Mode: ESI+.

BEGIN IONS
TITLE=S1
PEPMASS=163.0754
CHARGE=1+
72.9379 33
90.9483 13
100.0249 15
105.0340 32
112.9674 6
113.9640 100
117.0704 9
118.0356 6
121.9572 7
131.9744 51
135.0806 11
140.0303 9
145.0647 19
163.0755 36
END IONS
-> Ion formula probably C10H11O2+. Some main peaks are unassigned, so the spectrum may be mixed. Eluted at 2.2 min.

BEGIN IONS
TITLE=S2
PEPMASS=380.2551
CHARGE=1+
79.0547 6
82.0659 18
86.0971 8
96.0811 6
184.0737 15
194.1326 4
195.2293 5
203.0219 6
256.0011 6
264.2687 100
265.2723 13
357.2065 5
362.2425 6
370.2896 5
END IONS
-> Likely the lipid SPBP 18:1;O2 (C18H38NO5P, [M+H]+). Some main peaks are unassigned, so the spectrum may be mixed. Eluted at 2.4 min.

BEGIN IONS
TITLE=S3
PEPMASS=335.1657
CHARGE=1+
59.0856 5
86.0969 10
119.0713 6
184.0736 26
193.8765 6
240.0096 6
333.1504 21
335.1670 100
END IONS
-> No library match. No formula scored well. Low-mass fragments fit 119.0713 C5H11O3+, 86.0969 C5H12N+, 59.0856 C4H11+. Eluted at 2.5 min.

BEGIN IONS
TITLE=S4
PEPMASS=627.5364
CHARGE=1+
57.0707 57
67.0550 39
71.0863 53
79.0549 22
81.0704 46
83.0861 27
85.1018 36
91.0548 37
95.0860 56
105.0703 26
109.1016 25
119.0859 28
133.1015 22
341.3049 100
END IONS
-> Ion formula probably C41H71O4+. Eluted at 2.6 min.
Assigned peaks: 57.0707 C4H9+; 67.0550 C5H7+; 71.0863 C5H11+; 79.0549 C6H7+; 81.0704 C6H9+; 83.0861 C6H11+; 85.1018 C6H13+; 91.0548 C7H7+; 95.0860 C7H11+; 105.0703 C8H9+; 109.1016 C8H13+; 119.0859 C9H11+; 133.1015 C10H13+; 341.3049 C21H41O3+

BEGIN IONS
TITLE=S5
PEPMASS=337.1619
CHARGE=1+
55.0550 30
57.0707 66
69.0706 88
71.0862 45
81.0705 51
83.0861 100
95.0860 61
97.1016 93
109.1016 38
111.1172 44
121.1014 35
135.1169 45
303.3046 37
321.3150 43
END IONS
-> Ion formula probably C13H25N2O8+. The call may need more than this one scan. Eluted at 3.1 min.
Assigned peaks: 55.0550 C4H7+; 57.0707 C4H9+; 69.0706 C5H9+; 71.0862 C5H11+; 81.0705 C6H9+; 83.0861 C6H11+; 95.0860 C7H11+; 97.1016 C7H13+; 109.1016 C8H13+; 111.1172 C8H15+; 121.1014 C9H13+; 135.1169 C10H15+

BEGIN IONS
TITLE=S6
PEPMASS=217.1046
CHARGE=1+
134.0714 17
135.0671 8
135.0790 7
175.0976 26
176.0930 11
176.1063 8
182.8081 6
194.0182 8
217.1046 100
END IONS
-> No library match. No formula scored well. Low-mass fragments fit 135.0671 C6H7N4+, 134.0714 C7H8N3+. Eluted at 5.7 min.

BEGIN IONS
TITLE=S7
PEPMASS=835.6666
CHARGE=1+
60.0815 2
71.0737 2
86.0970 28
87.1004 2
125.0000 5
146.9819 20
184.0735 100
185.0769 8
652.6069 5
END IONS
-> Ion formula probably C47H93N2NaO6P+. Eluted at 5.8 min.
Assigned peaks: 86.0970 C5H12N+; 146.9819 C2H5NaO4P+; 652.6069 C44H78NO2+

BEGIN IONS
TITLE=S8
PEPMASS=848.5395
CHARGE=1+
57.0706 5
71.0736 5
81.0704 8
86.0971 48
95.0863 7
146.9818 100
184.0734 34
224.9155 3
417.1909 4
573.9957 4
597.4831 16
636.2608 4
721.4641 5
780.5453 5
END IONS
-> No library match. No formula scored well. Low-mass fragments fit 95.0863 C7H11+, 86.0971 C5H12N+, 81.0704 C6H9+. Eluted at 5.9 min.

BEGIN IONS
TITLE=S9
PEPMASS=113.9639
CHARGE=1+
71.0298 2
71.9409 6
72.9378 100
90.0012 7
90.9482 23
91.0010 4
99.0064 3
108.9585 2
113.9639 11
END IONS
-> Likely iron adduct ion: FeC2H4NO+. Eluted at 6.1 min.

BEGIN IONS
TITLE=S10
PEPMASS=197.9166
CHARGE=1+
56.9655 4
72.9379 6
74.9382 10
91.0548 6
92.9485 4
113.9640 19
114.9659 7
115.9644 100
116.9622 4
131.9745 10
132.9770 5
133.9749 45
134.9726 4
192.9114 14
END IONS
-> Likely inorganic or metal-containing ion. Eluted at 6.2 min.

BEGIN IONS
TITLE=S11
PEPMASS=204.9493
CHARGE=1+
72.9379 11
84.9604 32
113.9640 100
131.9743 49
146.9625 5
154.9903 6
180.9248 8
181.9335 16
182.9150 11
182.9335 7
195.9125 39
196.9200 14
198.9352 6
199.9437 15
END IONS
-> Likely inorganic or metal-containing ion. Eluted at 6.7 min.

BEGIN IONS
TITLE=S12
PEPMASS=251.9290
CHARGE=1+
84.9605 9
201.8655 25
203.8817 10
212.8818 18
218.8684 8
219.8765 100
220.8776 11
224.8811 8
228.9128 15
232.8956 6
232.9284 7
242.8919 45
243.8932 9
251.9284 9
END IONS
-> Likely inorganic or metal-containing ion. Eluted at 9.9 min.

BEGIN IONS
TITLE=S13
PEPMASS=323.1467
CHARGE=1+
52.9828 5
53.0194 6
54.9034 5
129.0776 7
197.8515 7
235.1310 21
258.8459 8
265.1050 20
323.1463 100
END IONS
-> Ion formula probably C15H24NaO6+. Eluted at 10.0 min.
Assigned peaks: 235.1310 C12H20NaO3+ loss of C3H4O3; 265.1050 C12H18NaO5+ loss of C3H6O; 323.1463 precursor

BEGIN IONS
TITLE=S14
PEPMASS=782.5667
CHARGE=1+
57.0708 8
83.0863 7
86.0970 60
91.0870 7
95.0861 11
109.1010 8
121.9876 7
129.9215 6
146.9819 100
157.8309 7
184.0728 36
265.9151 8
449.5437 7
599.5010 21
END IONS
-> Ion C42H82NNaO8P+, likely [M+Na]+ of C42H82NO8P; structure open. Class: Glycerophospholipids. Eluted at 13.7 min.
Assigned peaks: 57.0708 C4H9+; 83.0863 C6H11+; 86.0970 C5H12N+; 95.0861 C7H11+; 109.1010 C8H13+; 146.9819 C2H5NaO4P+; 184.0728 C9H12O4+•; 599.5010 C37H68NaO4+

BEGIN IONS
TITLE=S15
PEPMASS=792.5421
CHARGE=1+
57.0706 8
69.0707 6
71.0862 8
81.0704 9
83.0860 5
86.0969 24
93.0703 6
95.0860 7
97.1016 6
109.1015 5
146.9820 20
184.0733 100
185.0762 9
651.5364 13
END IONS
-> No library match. No formula scored well. Low-mass fragments fit 97.1016 C7H13+, 95.0860 C7H11+, 93.0703 C7H9+, 86.0969 C5H12N+, 83.0860 C6H11+, 81.0704 C6H9+, 71.0862 C5H11+, 69.0707 C5H9+, 57.0706 C4H9+. Eluted at 13.8 min.

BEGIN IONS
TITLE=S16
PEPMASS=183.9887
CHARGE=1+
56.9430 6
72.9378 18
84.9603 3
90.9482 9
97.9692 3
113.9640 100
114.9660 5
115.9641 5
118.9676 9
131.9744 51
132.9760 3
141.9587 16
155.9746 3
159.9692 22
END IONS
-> Likely inorganic or metal-containing ion. Eluted at 14.4 min.

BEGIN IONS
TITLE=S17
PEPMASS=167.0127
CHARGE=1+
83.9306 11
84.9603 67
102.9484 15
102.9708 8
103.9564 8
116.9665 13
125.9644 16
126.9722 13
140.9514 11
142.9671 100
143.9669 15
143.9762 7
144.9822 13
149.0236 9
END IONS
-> Likely inorganic or metal-containing ion. A better scan would help confirm this. Eluted at 15.1 min.

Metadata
Mass spectrometer: Q Exactive
Study design: Serum from mice infected with LCMV was profiled by untargeted LC-MS/MS using an extraction protocol with a No Phree kit.
Run type: blank
Method: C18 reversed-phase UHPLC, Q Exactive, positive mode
Project: Lab Serum Samples - No Phree Kit 020520
